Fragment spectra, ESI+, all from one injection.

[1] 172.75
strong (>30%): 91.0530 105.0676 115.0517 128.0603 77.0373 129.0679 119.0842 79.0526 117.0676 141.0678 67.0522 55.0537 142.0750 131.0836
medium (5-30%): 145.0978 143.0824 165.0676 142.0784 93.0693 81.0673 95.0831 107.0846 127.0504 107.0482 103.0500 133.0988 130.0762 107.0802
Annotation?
No confident formula. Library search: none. Eluted at 8.1 min.

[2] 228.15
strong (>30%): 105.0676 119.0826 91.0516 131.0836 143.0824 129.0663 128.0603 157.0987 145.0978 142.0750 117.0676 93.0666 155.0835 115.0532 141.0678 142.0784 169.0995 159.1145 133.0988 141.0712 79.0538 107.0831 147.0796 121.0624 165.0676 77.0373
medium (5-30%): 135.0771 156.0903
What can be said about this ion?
Low-mass fragments fit 79.0538 C6H7+. No confident formula. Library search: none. Eluted at 8.1 min.

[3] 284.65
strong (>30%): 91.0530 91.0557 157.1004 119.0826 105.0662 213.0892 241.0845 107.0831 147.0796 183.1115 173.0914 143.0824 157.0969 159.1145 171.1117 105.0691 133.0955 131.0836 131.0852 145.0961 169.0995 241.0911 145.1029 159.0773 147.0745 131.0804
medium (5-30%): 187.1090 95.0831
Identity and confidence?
No confident formula. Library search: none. Eluted at 8.1 min.

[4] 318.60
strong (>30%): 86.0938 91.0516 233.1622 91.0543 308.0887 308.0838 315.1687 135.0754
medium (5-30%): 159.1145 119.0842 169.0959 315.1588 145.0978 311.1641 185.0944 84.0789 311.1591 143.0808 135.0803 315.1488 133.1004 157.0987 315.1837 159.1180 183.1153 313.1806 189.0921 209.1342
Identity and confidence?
Low-mass fragments fit 91.0543 C7H7+. No confident formula. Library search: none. Eluted at 8.1 min.

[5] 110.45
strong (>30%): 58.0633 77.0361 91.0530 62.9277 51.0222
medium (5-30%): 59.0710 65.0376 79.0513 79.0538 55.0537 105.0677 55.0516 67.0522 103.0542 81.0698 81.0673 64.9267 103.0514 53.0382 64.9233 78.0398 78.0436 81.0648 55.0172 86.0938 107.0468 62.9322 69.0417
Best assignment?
No confident formula. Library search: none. Eluted at 8.1 min.

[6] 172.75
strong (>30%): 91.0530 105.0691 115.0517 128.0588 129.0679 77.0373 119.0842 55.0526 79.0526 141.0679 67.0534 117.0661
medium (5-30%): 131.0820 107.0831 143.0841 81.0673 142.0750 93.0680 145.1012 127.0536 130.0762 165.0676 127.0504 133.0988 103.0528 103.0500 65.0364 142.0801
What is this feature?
No confident formula. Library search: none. Eluted at 8.1 min.

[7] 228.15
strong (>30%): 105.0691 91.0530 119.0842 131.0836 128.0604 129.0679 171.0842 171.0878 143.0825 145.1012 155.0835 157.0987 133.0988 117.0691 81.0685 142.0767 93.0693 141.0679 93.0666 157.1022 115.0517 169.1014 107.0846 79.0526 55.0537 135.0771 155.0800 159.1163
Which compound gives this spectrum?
Low-mass fragments fit 169.1014 C13H13+, 145.1012 C11H13+. No confident formula. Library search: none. Eluted at 8.1 min.

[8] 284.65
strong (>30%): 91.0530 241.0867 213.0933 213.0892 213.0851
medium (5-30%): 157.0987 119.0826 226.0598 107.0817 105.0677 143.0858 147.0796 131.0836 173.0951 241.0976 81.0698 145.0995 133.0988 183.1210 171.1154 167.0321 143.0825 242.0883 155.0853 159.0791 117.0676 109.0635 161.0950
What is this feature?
Low-mass fragments fit 81.0698 C6H9+. No confident formula. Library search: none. Eluted at 8.1 min.

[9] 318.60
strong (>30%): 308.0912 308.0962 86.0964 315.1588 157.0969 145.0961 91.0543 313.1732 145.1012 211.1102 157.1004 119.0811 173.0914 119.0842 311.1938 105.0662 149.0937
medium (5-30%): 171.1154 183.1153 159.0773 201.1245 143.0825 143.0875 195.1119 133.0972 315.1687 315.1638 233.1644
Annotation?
Low-mass fragments fit 105.0662 C3H9N2O2+, 91.0543 C7H7+, 86.0964 C5H12N+. No confident formula. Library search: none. Eluted at 8.1 min.

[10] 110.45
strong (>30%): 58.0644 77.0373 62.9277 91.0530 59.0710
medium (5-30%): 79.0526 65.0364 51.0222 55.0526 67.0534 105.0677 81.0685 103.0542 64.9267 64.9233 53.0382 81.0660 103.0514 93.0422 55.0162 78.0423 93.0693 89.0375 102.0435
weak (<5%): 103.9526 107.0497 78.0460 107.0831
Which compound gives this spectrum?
No confident formula. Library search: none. Eluted at 8.1 min.

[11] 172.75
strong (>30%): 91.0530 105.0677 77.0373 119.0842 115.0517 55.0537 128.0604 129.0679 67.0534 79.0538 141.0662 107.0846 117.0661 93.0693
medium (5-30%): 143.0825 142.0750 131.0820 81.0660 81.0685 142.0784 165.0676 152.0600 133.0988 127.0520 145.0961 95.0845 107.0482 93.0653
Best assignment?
No confident formula. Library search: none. Eluted at 8.1 min.

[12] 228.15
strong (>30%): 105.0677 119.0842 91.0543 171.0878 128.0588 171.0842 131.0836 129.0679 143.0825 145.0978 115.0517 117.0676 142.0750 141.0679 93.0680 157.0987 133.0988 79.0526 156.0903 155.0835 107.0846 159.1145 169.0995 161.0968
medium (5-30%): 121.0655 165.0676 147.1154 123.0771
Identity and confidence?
Low-mass fragments fit 91.0543 C7H7+. No confident formula. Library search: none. Eluted at 8.1 min.

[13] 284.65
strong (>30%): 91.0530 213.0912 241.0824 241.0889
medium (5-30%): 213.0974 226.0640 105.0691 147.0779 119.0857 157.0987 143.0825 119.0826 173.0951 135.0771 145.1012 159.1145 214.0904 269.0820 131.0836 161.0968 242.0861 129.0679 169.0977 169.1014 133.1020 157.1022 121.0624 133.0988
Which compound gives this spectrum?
No confident formula. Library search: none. Eluted at 8.1 min.

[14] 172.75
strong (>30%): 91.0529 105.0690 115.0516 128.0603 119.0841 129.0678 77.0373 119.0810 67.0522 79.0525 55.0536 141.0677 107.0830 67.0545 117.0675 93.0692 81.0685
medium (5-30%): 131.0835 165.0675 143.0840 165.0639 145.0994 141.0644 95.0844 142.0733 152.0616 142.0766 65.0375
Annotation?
No confident formula. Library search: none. Eluted at 8.1 min.

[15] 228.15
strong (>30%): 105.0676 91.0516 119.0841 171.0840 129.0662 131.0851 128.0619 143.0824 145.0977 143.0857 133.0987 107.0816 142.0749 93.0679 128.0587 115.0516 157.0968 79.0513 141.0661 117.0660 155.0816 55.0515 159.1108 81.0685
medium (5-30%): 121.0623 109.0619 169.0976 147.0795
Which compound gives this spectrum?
Low-mass fragments fit 143.0857 C11H11+, 107.0816 C3H11N2O2+. No confident formula. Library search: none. Eluted at 8.1 min.

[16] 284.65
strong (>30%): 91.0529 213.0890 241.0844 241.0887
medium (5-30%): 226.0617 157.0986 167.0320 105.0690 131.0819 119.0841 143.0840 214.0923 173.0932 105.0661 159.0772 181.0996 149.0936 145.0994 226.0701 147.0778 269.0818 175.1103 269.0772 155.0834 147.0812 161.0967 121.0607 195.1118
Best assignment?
No confident formula. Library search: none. Eluted at 8.1 min.

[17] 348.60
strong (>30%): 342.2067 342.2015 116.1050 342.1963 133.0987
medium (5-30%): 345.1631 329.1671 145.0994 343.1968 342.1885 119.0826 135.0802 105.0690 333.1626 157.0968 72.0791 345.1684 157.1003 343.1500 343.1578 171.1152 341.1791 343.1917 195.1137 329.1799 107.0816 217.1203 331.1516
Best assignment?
Low-mass fragments fit 135.0802 C9H11O+, 107.0816 C3H11N2O2+. No confident formula. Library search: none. Eluted at 8.1 min.

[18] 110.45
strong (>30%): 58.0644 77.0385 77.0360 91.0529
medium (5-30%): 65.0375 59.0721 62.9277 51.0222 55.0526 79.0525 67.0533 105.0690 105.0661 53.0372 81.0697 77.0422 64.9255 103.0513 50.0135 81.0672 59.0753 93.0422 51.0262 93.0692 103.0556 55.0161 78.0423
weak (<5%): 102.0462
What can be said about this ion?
No confident formula. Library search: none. Eluted at 8.1 min.

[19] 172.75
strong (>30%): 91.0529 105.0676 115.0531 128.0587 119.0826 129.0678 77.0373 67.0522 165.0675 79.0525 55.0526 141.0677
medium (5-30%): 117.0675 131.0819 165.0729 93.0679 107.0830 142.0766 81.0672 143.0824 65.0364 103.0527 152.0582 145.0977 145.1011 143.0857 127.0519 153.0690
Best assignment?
No confident formula. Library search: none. Eluted at 8.1 min.

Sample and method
Species named by the depositors: Water
Material: river water passive sampler extract
Method: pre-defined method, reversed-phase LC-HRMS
